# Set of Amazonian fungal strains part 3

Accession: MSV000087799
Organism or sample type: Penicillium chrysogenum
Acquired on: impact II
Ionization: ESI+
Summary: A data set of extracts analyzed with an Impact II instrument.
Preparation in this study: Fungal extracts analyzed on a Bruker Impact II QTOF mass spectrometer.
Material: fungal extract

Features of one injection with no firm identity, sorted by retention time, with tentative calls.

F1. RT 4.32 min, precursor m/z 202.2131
(71.0858,78) [C5H11+]
(71.9300,7)
(72.0893,5)
(76.0759,97) [C3H10NO+]
(80.0473,3)
(83.0856,7) [C6H11+]
(85.1015,71) [C6H13+]
(102.0907,3)
(102.9472,4)
(111.0776,3)
(113.9613,6)
(119.0842,4)
(121.0299,4)
(127.1478,3)
(130.0669,4)
(158.0600,4)
(158.0790,3)
(183.1014,3)
(185.1916,6)
(200.0962,3)
(200.1252,5)
(202.2168,100) [precursor]
Call: Ion C12H28NO+, likely [M+H]+ of C12H27NO; structure open.

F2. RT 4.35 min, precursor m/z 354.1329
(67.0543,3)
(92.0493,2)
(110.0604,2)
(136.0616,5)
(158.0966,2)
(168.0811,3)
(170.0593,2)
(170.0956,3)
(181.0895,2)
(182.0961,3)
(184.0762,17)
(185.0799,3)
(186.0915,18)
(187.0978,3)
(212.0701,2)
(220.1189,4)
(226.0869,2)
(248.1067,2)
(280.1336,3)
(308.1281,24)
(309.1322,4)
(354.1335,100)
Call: Losses from the precursor: CH2O2 to 308.1281, C2H2O3 to 280.1336. Fragments with one fitting formula: 158.0966 C11H12N+, 110.0604 C6H8NO+, 92.0493 C6H6N+, 67.0543 C5H7+.

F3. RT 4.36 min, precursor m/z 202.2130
(58.0860,3)
(67.0484,4)
(69.0705,7) [C5H9+]
(71.0856,81) [C5H11+]
(71.9301,9)
(72.0942,5)
(76.0763,91) [C3H10NO+]
(77.0793,5)
(79.0548,8)
(83.0844,3)
(85.1010,62) [C6H13+]
(86.1056,7)
(99.9488,4)
(113.9626,6)
(115.0554,7)
(123.0811,6)
(130.9668,3)
(167.0713,4)
(168.0873,3)
(185.1900,3)
(200.0869,4)
(202.2166,100) [precursor]
Call: Ion C12H28NO+, likely [M+H]+ of C12H27NO; structure open.

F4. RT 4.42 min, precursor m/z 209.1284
(65.0384,8) [C5H5+]
(68.0497,65) [C4H6N+]
(70.0651,18) [C4H8N+]
(77.0388,22) [C6H5+]
(80.0498,13) [C5H6N+]
(86.0966,54) [C5H12N+]
(91.0540,14) [C7H7+]
(92.0495,18) [C6H6N+]
(105.0337,8) [C7H5O+]
(113.0704,11) [C5H9N2O+]
(120.0445,16) [C7H6NO+]
(122.0060,9)
(146.0604,83) [C9H8NO+]
(147.0642,10)
(148.0405,13)
(153.1385,17) [C9H17N2+]
(167.0279,22)
(174.0552,100)
(175.0581,13)
(181.1341,11) [C10H17N2O+]
(189.0655,26)
(192.0652,27)
Call: Best ion formula, uncertain: C11H17N2O2+.

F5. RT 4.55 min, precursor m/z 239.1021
(79.0542,13) [C6H7+]
(83.0500,12) [C5H7O+]
(85.0288,9) [C4H5O2+]
(88.0394,18) [C3H6NO2+]
(92.0492,20) [C6H6N+]
(93.0686,13)
(102.0553,17) [C4H8NO2+]
(108.0452,15) [C6H6NO+]
(110.0600,46) [C6H8NO+]
(115.0540,17) [C9H7+]
(120.0453,18) [C7H6NO+]
(123.0804,10) [C8H11O+]
(134.0792,9)
(147.0907,33)
(152.0704,10) [C8H10NO2+]
(153.0578,9)
(165.0919,17) [C10H13O2+]
(175.0770,9)
(177.0912,9)
(193.0871,16)
(221.0926,100) [C11H13N2O3+]
(223.0853,24) [C11H13NO4+•]
Call: Ion C11H15N2O4+, likely [M+H]+ of C11H14N2O4; structure open.

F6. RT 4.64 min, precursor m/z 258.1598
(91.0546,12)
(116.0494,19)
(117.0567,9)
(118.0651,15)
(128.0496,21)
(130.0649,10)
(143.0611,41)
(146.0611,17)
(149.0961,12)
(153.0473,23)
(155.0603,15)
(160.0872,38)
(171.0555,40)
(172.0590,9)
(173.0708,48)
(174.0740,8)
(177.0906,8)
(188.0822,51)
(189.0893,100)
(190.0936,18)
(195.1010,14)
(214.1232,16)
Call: Fragments with one fitting formula: 130.0649 C9H8N+, 128.0496 C9H6N+, 118.0651 C8H8N+, 116.0494 C8H6N+, 91.0546 C7H7+. Formula candidates: C15H20N3O+ (score 0.40, explains 84%).

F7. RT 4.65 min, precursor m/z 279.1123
(65.0399,12)
(91.0545,40) [C7H7+]
(95.0494,11) [C6H7O+]
(103.0545,26) [C8H7+]
(107.0490,42) [C7H7O+]
(108.0491,13)
(120.0809,50) [C8H10N+]
(121.0285,28) [C7H5O2+]
(126.0543,11) [C6H8NO2+]
(130.0653,30) [C9H8N+]
(131.0504,27)
(136.0765,33) [C8H10NO+]
(146.0611,10) [C9H8NO+]
(149.0242,87)
(150.0282,12)
(156.0679,15) [C10H8N2+•]
(157.0763,22) [C10H9N2+]
(185.0709,100) [C11H9N2O+]
(218.0804,15)
(233.0842,12) [C16H11NO+•]
(260.0927,25)
(279.1131,58) [precursor]
Call: Ion C17H15N2O2+, likely [M+H]+ of C17H14N2O2; structure open. This scan alone may not settle the call.

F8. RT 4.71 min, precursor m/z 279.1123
(83.0127,12) [C4H3O2+]
(86.0958,25)
(91.0543,61) [C7H7+]
(103.0542,31) [C8H7+]
(107.0492,87) [C7H7O+]
(119.0494,27) [C8H7O+]
(120.0450,12) [C7H6NO+]
(130.0648,20) [C9H8N+]
(131.0501,15) [C9H7O+]
(131.0672,12)
(136.0763,70) [C8H10NO+]
(149.0229,80)
(156.0679,13) [C10H8N2+•]
(157.0757,21) [C10H9N2+]
(171.1125,16)
(174.0742,20)
(185.0708,100) [C11H9N2O+]
(189.0689,12) [C15H9+]
(190.0971,12)
(204.1400,12)
(259.0909,13)
(279.1125,86) [precursor]
Call: Ion C17H15N2O2+, likely [M+H]+ of C17H14N2O2; structure open. This scan alone may not settle the call.

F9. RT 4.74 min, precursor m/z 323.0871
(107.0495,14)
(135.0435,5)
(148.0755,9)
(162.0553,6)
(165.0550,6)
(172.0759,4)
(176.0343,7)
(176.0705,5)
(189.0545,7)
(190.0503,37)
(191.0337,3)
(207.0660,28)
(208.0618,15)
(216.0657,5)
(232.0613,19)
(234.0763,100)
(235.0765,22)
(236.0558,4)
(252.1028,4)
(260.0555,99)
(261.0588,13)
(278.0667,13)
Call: Likely metal adduct ion.

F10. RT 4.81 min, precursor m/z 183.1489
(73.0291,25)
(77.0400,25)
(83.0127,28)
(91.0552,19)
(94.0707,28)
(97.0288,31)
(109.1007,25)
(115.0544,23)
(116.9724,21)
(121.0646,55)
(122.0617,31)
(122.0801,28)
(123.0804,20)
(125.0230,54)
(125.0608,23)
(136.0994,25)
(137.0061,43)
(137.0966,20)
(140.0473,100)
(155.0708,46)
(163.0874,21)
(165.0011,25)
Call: Fragments with one fitting formula: 137.0966 C9H13O+, 109.1007 C8H13+.

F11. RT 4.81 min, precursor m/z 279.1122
(91.0542,19) [C7H7+]
(102.0552,40) [C4H8NO2+]
(103.0542,26) [C8H7+]
(104.0556,9)
(107.0493,30) [C7H7O+]
(110.0600,12) [C6H8NO+]
(120.0444,7) [C7H6NO+]
(121.0333,10)
(130.0651,28) [C9H8N+]
(131.0491,22) [C9H7O+]
(136.0773,10)
(140.0502,10) [C10H6N+]
(144.0665,11)
(149.0237,33)
(156.0694,7)
(157.0752,24) [C10H9N2+]
(158.0601,10) [C10H8NO+]
(179.0337,7)
(185.0710,100) [C11H9N2O+]
(186.0760,9)
(252.1019,10) [C16H14NO2+]
(279.1130,98) [precursor]
Call: Ion C17H15N2O2+, likely [M+H]+ of C17H14N2O2; structure open.

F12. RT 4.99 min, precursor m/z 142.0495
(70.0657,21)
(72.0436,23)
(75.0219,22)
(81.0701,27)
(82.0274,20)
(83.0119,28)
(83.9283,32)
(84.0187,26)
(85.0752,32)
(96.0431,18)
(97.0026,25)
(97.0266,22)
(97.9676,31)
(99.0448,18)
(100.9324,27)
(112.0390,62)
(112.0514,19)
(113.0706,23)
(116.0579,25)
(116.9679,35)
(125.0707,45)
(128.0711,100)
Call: Best ion formula, uncertain: C6H8NO3+. Some main peaks are unassigned, so the spectrum may be mixed.

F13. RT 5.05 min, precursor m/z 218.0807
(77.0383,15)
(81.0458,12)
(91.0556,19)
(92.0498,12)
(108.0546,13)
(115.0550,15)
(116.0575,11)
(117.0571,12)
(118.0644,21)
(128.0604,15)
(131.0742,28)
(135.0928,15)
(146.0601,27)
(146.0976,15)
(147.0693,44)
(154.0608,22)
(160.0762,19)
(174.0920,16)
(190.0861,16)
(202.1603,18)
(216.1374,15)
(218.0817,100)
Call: Composition C12H12NO3+; not identified further.

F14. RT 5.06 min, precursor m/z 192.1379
(77.0383,22) [C6H5+]
(79.0540,15) [C6H7+]
(91.0536,24) [C7H7+]
(92.0490,13) [C6H6N+]
(94.0652,15) [C6H8N+]
(118.0651,13) [C8H8N+]
(120.0451,29) [C7H6NO+]
(120.0808,39) [C8H10N+]
(122.0598,39) [C7H8NO+]
(131.0499,13)
(132.0439,20)
(134.0961,23) [C9H12N+]
(135.1047,50) [C9H13N+•]
(136.0753,16) [C8H10NO+]
(137.0842,100) [C8H11NO+•]
(146.0613,75)
(148.0407,47)
(148.1138,20)
(173.0715,85)
(174.0553,33)
(190.1603,27)
(192.1396,69) [precursor]
Call: Ion C12H18NO+, likely [M+H]+ of C12H17NO; structure open.

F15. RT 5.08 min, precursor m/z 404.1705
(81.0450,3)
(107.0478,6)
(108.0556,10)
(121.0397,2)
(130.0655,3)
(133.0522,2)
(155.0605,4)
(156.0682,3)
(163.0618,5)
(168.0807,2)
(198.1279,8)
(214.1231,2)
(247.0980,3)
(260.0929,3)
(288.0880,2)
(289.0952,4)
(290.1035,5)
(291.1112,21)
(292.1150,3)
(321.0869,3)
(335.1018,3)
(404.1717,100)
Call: Fragments with one fitting formula: 130.0655 C9H8N+, 81.0450 C4H5N2+. Formula candidates: C22H22N5O3+ (score 0.26, explains 96%).

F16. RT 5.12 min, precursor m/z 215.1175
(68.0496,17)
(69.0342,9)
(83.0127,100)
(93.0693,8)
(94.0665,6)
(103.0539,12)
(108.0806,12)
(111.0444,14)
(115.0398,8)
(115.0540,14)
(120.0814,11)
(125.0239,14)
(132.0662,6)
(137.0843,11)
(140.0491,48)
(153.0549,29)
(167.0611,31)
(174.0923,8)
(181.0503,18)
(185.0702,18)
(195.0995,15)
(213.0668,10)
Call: Best ion formula, uncertain: C13H15N2O+. Possibly formed in the source. Some main peaks are unassigned, so the spectrum may be mixed.

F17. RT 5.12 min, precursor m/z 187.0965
(70.0646,7)
(73.0650,16) [C4H9O+]
(83.0496,65) [C5H7O+]
(99.0445,8) [C5H7O2+]
(101.0596,12) [C5H9O2+]
(103.0449,9)
(108.0798,10)
(111.0443,58) [C6H7O2+]
(113.0590,9) [C6H9O2+]
(115.0528,16)
(115.0748,12) [C6H11O2+]
(118.0666,13)
(125.0594,7) [C7H9O2+]
(126.0376,8)
(127.0756,23) [C7H11O2+]
(128.9538,9)
(135.1045,9)
(141.0767,8)
(141.9562,7)
(147.0556,7)
(155.0703,100) [C8H11O3+]
(187.0983,10) [precursor]
Call: Ion C9H15O4+, likely [M+H]+ of C9H14O4; structure open.
Candidates, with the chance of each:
- methyl 1,4-dioxaspiro[4.4]nonane-8-carboxylate, COC(=O)C1CCC2(C1)OCCO2 as [M+H]+, p=14%
- COC1OCC2OC(C)(C)OC2C1O as [M+H-H2O]+, p=7%
- COC1=C(C)C(=O)OCC1C(C)O as [M+H]+, p=3%
- not listed, p=76%

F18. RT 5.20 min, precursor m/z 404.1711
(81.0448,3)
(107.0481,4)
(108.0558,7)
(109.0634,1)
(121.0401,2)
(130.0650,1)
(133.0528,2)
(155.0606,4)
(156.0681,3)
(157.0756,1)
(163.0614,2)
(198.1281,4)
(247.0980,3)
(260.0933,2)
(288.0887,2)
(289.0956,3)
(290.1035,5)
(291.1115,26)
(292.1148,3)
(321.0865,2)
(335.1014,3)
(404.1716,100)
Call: Fragments with one fitting formula: 130.0650 C9H8N+, 81.0448 C4H5N2+. Formula candidates: C22H22N5O3+ (score 0.09, explains 95%).

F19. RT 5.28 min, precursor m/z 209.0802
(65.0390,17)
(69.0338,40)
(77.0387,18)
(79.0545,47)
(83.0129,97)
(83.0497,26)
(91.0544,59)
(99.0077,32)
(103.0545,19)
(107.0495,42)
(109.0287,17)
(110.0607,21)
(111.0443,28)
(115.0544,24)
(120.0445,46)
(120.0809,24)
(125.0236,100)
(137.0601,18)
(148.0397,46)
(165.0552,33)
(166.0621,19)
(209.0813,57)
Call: Losses from the precursor: C5H8O4 to 77.0387. Fragments with one fitting formula: 125.0236 C6H5O3+, 115.0544 C9H7+, 111.0443 C6H7O2+, 109.0287 C6H5O2+, 107.0495 C7H7O+, 103.0545 C8H7+, 99.0077 C4H3O3+, 91.0544 C7H7+, 83.0497 C5H7O+, 83.0129 C4H3O2+, 79.0545 C6H7+, 77.0387 C6H5+, 69.0338 C4H5O+, 65.0390 C5H5+. Often a marker: 91.0544 (benzyl or tropylium); isomers are possible.

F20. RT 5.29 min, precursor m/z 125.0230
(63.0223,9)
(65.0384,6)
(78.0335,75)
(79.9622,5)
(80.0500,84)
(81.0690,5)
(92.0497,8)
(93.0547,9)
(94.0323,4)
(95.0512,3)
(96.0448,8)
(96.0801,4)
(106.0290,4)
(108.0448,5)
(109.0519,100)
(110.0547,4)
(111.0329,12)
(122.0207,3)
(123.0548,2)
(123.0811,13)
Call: Best ion formula, uncertain: C6H5O3+. Possibly formed in the source. Some main peaks are unassigned, so the spectrum may be mixed.

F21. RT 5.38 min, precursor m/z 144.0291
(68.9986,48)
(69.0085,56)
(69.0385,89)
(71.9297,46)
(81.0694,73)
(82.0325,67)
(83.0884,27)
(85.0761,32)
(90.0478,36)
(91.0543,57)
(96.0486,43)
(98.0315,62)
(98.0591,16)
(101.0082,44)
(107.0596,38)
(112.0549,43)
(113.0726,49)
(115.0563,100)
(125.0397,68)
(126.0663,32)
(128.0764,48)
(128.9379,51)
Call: Losses from the precursor: C2H5NO2 to 68.9986. Fragments with one fitting formula: 69.0085 C2HN2O+.

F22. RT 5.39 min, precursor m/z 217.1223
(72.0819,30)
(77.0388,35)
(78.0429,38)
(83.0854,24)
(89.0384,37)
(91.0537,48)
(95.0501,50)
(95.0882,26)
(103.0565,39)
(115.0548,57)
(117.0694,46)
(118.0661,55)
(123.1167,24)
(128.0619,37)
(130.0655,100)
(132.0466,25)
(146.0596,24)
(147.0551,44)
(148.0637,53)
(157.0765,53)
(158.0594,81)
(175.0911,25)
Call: Composition C14H17O2+; not identified further. This scan alone may not settle the call. Some main peaks are unassigned, so the spectrum may be mixed.
